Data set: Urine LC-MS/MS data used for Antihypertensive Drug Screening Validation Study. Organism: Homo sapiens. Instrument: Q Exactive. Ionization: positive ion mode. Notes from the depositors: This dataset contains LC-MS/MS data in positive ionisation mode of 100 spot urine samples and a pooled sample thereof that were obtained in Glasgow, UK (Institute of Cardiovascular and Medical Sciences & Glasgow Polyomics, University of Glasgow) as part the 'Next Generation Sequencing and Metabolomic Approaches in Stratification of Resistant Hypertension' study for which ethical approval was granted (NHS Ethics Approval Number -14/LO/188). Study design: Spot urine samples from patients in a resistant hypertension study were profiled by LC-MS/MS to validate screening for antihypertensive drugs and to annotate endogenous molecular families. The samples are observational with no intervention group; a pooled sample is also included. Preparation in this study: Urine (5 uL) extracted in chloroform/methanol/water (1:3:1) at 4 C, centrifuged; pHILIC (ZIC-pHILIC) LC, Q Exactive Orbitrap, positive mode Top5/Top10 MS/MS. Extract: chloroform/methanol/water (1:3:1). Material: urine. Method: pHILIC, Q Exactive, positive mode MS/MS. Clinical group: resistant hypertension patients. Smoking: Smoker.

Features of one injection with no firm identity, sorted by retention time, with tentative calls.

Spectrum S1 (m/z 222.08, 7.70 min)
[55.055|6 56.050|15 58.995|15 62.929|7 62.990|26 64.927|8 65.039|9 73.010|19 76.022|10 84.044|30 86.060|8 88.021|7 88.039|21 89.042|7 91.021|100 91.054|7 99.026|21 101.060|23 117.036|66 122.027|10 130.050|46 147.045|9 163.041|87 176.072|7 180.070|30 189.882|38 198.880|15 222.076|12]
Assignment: By mass alone: 130.050 C5H8NO3+, 101.060 C5H9O2+, 91.054 C7H7+, 88.039 C3H6NO2+, 86.060 C4H8NO+, 84.044 C4H6NO+, 65.039 C5H5+, 56.050 C3H6N+, 55.055 C4H7+. Often a marker: 84.044 (glutamate or glutamine fragment); isomers are possible.

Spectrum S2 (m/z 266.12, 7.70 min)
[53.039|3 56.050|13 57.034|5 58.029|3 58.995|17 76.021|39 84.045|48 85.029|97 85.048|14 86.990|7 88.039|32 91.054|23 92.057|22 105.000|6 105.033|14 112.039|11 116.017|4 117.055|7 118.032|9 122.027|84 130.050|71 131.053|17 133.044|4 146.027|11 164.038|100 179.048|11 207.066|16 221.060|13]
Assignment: By mass alone: 105.033 C7H5O+, 91.054 C7H7+, 88.039 C3H6NO2+, 85.029 C4H5O2+, 84.045 C4H6NO+, 56.050 C3H6N+. Often a marker: 91.054 (benzyl or tropylium), 84.045 (glutamate or glutamine fragment); isomers are possible.

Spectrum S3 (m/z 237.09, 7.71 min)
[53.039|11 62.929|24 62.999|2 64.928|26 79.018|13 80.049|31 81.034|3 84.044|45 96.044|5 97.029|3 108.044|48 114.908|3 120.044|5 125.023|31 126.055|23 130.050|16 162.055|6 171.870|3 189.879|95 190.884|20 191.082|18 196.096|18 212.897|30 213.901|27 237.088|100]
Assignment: By mass alone: 130.050 C5H8NO3+, 84.044 C4H6NO+, 80.049 C5H6N+, 79.018 C5H3O+, 53.039 C4H5+. Often a marker: 84.044 (glutamate or glutamine fragment); isomers are possible.

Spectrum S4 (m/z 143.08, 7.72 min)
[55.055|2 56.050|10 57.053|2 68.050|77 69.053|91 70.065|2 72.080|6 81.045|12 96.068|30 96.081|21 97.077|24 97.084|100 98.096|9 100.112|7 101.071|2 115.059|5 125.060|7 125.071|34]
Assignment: By mass alone: 125.071 C6H9N2O+, 96.081 C6H10N+, 81.045 C4H5N2+, 72.080 C4H10N+, 68.050 C4H6N+, 56.050 C3H6N+.

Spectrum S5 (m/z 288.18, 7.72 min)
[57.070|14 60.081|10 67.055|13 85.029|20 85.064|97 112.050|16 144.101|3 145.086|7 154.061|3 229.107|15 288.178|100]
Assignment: By mass alone: 145.086 C7H13O3+, 85.064 C5H9O+, 85.029 C4H5O2+, 67.055 C5H7+, 57.070 C4H9+. Often a marker: 85.029 (the acylcarnitine marker); isomers are possible.

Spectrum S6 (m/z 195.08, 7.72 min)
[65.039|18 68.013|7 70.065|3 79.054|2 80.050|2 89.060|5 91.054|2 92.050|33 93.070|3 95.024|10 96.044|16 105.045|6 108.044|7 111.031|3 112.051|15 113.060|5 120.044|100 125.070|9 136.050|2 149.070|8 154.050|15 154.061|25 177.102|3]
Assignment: By mass alone: 65.039 C5H5+.

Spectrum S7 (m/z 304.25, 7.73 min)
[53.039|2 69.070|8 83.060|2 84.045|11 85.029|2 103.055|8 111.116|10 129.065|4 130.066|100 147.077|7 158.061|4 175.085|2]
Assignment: By mass alone: 111.116 C8H15+, 103.055 C8H7+, 84.045 C4H6NO+, 69.070 C5H9+.

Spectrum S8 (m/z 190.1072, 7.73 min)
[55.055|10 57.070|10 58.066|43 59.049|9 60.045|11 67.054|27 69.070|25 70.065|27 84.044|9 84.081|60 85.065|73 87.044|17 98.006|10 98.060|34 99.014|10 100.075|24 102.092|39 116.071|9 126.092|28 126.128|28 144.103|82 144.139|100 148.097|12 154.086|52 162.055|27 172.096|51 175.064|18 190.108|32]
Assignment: By mass alone: 172.096 C8H14NO3+, 148.097 C6H14NO3+, 126.092 C7H12NO+, 116.071 C5H10NO2+, 100.075 C5H10NO+, 98.060 C5H8NO+, 87.044 C4H7O2+, 85.065 C5H9O+, 84.081 C5H10N+, 84.044 C4H6NO+, 70.065 C4H8N+, 69.070 C5H9+, 67.054 C5H7+, 60.045 C2H6NO+, 59.049 C3H7O+, 57.070 C4H9+, 55.055 C4H7+. Often a marker: 84.081 (lysine or pipecolate immonium), 70.065 (proline immonium); isomers are possible.

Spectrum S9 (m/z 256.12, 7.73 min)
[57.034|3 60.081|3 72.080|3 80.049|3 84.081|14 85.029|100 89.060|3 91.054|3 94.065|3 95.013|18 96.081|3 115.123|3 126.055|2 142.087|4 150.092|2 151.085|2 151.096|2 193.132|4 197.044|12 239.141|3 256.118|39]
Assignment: By mass alone: 85.029 C4H5O2+, 84.081 C5H10N+. Often a marker: 85.029 (the acylcarnitine marker); isomers are possible.

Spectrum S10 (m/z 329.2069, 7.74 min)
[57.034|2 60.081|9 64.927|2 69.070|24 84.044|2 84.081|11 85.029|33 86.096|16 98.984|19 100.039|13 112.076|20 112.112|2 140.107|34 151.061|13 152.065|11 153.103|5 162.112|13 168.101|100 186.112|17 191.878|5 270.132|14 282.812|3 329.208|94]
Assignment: By mass alone: 153.103 C8H13N2O+, 140.107 C8H14NO+, 112.076 C6H10NO+, 100.039 C4H6NO2+, 86.096 C5H12N+, 85.029 C4H5O2+, 84.081 C5H10N+, 69.070 C5H9+, 60.081 C3H10N+. Often a marker: 86.096 (leucine or isoleucine immonium), 85.029 (the acylcarnitine marker); isomers are possible.

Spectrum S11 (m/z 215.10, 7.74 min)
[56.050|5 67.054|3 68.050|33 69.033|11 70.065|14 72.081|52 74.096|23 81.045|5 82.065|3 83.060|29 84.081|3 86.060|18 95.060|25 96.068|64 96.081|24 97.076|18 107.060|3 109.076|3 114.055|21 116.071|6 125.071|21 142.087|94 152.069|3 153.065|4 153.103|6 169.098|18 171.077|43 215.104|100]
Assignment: By mass alone: 116.071 C5H10NO2+, 86.060 C4H8NO+, 74.096 C4H12N+, 72.081 C4H10N+, 70.065 C4H8N+, 56.050 C3H6N+. Often a marker: 70.065 (proline immonium); isomers are possible.

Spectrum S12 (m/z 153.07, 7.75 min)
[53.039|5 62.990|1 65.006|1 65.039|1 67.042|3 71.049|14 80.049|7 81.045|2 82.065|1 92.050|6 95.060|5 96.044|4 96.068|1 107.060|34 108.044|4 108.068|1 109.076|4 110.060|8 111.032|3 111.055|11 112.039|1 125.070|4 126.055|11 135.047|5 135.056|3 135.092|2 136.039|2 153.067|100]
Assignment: Unassigned.

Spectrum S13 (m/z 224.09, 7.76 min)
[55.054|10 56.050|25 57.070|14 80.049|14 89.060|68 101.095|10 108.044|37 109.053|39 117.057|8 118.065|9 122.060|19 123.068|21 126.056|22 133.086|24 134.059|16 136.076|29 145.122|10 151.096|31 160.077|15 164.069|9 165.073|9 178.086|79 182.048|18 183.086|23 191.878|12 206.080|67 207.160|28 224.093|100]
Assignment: By mass alone: 151.096 C6H15O4+, 136.076 C8H10NO+, 133.086 C6H13O3+, 118.065 C8H8N+, 108.044 C6H6NO+, 89.060 C4H9O2+, 80.049 C5H6N+, 57.070 C4H9+, 56.050 C3H6N+, 55.054 C4H7+. Often a marker: 136.076 (tyrosine immonium), 133.086 (polyethylene glycol unit), 89.060 (polyethylene glycol unit); isomers are possible.

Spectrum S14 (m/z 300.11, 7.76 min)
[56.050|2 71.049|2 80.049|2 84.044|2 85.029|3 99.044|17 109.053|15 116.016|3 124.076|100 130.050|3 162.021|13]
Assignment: By mass alone: 124.076 C7H10NO+, 99.044 C5H7O2+.

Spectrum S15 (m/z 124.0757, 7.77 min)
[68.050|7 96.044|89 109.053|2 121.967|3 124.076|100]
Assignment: By mass alone: 96.044 C5H6NO+, 68.050 C4H6N+.

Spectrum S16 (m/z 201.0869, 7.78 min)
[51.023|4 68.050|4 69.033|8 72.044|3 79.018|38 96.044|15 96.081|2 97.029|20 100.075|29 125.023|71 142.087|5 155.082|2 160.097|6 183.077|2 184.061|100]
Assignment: By mass alone: 100.075 C5H10NO+, 97.029 C5H5O2+, 96.044 C5H6NO+, 79.018 C5H3O+, 69.033 C4H5O+.

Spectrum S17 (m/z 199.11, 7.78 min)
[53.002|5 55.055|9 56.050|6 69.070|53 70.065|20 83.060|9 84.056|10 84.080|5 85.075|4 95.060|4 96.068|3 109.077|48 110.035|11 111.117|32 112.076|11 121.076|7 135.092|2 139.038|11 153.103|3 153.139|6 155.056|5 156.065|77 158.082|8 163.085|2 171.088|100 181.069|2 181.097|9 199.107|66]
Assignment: By mass alone: 158.082 C7H12NO3+, 121.076 C7H9N2+, 112.076 C6H10NO+, 111.117 C8H15+, 69.070 C5H9+, 56.050 C3H6N+, 55.055 C4H7+.

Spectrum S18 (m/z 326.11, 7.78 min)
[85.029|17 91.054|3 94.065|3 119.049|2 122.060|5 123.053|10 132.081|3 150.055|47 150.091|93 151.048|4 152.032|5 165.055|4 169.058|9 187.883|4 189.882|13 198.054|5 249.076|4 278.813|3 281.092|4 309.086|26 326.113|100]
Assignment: By mass alone: 150.091 C9H12NO+, 150.055 C8H8NO2+, 85.029 C4H5O2+.

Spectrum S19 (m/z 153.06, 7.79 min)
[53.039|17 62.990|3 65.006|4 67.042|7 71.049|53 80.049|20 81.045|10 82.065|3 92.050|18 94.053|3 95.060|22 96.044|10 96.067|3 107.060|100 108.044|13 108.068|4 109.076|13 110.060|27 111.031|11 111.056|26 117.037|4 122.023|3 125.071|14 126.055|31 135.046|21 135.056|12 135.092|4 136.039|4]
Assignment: By mass alone: 92.050 C6H6N+, 80.049 C5H6N+.
